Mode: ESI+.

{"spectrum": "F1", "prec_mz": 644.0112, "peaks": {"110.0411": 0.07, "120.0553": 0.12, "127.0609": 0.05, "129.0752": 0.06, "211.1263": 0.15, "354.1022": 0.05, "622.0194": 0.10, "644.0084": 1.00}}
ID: Likely inorganic or metal-containing ion. A better scan would help confirm this. Confidence 0.78. Elutes at 9.6 min.

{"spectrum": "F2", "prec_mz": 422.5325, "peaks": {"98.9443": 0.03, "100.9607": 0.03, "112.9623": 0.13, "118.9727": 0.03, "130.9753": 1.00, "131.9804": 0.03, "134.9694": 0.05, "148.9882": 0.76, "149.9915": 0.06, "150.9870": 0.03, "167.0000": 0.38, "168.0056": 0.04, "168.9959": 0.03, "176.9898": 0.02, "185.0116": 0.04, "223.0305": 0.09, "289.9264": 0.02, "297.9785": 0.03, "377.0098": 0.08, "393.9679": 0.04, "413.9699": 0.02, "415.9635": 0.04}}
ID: Likely inorganic or metal-containing ion. Confidence 0.80. Elutes at 9.7 min.

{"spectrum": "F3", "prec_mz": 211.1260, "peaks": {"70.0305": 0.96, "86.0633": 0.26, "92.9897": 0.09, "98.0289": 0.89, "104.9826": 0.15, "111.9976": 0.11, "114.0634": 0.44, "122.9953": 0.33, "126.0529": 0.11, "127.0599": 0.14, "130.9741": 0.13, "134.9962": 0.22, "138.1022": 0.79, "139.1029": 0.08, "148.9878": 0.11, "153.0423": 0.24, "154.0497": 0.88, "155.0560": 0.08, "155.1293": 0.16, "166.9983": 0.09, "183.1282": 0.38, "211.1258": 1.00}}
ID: No confident formula. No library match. Elutes at 9.8 min.

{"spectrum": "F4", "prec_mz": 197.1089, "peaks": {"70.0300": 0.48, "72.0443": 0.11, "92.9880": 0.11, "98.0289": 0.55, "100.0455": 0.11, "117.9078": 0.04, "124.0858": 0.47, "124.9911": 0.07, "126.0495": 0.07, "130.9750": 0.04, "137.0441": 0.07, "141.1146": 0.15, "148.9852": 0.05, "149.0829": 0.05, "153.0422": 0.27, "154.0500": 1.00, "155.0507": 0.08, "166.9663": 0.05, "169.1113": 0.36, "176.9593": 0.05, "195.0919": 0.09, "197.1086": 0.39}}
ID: Likely inorganic or metal-containing ion. A better scan would help confirm this. Confidence 0.70. Elutes at 9.8 min.

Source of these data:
Acquired on: impact HD
Run type: pooled QC
Dataset: Human Skin Microbiome Isolates
